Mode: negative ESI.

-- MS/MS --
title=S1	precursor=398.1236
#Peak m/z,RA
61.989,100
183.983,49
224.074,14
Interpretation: Tentative composition C21H20NO7-. Retention time: 7.0 min. CE 30.

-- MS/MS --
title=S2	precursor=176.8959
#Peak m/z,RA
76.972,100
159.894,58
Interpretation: Likely inorganic or metal-containing ion. This scan alone may not settle the call. Retention time: 7.0 min. CE 30.

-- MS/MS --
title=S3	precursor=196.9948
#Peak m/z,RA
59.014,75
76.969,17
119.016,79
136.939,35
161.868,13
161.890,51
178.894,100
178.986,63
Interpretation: Likely inorganic or metal-containing ion. The spectrum may be mixed. Retention time: 7.0 min. CE 30.

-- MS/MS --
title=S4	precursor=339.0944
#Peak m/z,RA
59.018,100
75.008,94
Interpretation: The ion is C12H19O11-. This scan alone may not settle the call. Much of the strong signal is not assigned to this ion. Retention time: 7.0 min. CE 30.

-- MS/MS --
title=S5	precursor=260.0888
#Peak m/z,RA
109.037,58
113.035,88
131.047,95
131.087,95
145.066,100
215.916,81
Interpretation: Tentative composition C9H14N3O6-. This scan alone may not settle the call. Much of the strong signal is not assigned to this ion. Retention time: 7.0 min. CE 30.

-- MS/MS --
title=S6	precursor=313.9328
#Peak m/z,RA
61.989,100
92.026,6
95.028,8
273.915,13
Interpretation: Likely inorganic or metal-containing ion. This scan alone may not settle the call. Retention time: 7.1 min. CE 30.

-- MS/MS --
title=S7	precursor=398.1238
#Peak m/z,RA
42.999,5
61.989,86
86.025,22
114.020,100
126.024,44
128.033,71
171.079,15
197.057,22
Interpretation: Tentative composition C21H20NO7-. This scan alone may not settle the call. The spectrum may be mixed. Retention time: 7.1 min. CE 30.
Peak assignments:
- 86.025: C3H4NO2-
- 114.020: C4H4NO3-

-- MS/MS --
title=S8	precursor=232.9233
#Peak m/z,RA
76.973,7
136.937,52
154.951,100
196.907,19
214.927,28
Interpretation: Likely inorganic or metal-containing ion. This scan alone may not settle the call. The spectrum may be mixed. Retention time: 7.1 min. CE 30.

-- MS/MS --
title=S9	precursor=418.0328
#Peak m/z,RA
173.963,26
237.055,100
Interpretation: Tentative composition C12H17N3NaO8S2-. Another ion of the same compound would help confirm this. Retention time: 7.1 min. CE 30.
Peak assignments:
- 237.055: C7H13N2O5S-

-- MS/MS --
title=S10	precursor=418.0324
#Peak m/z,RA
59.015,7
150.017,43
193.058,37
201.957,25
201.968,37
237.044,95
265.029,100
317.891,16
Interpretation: Likely formula C12H19N3O8S2 ([M+Na-2H]-, ion C12H17N3NaO8S2-). Another ion of the same compound would help confirm this. Retention time: 7.1 min. CE 30.
Peak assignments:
- 201.957: C4N3O5S-
- 201.968: C2H4NO8S-
- 237.044: C8H13O6S-

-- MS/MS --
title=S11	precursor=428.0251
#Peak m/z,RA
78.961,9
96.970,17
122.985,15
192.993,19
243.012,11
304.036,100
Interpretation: Likely formula C11H17N3O11P2 ([M-H]-, ion C11H16N3O11P2-). Retention time: 7.1 min. CE 30.

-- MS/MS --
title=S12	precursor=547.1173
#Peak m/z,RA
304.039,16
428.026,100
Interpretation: [M+CH3COO]- of C14H26N4O11P2; a weak lead is Citicoline, C[N+](C)(C)CCOP(=O)(O)OP(=O)([O-])OCC1OC(n2ccc(N)nc2=O)C(O)C1O or something close to it. Another ion of the same compound would help confirm this. Retention time: 7.1 min. CE 30.
Peak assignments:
- 428.026: C11H16N3O11P2-

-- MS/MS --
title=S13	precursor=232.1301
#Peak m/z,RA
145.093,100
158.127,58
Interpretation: Tentative composition C9H18N3O4-. This scan alone may not settle the call. Much of the strong signal is not assigned to this ion. Retention time: 7.2 min. CE 30.

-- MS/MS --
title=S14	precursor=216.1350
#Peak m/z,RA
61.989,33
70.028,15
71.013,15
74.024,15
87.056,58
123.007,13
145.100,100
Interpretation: The ion is C9H18N3O3-. This scan alone may not settle the call. Retention time: 7.2 min. CE 30.

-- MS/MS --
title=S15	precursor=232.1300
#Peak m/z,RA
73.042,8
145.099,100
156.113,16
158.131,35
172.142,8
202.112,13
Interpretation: Likely formula C9H19N3O4 ([M-H]-, ion C9H18N3O4-). This scan alone may not settle the call. Retention time: 7.2 min. CE 30.
Candidates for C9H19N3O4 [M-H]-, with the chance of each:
- 0.12 Lysinoalanine, (S,S)-, NC(CCCCNCC(N)C(=O)O)C(=O)O
- 0.88 none of these
Peak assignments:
- 73.042: C2H5N2O-
- 145.099: C6H13N2O2-
- 158.131: C7H16N3O-

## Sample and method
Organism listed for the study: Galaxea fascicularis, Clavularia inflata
MS platform: ABI Sciex 6600 TripleTOF
Preparation in this study: Frozen holobiont ground, extracted with methanol/acetonitrile/water (2:2:1), dried, reconstituted in acetonitrile/water; HILIC (BEH Amide) LC-MS/MS on TripleTOF 6600, IDA, positive and negative modes.
Study design: Two symbiotic corals, the stony coral Galaxea fascicularis and the soft coral Clavularia inflata, were exposed to acute heat stress (33 °C for 72 h) or kept at 27 °C. Whole holobiont metabolomes were compared to identify lineage-specific thermal responses.
Material: whole coral holobiont
Time: 72 h
Treatment: heat stress (33 °C)
Method: HILIC, negative mode
Data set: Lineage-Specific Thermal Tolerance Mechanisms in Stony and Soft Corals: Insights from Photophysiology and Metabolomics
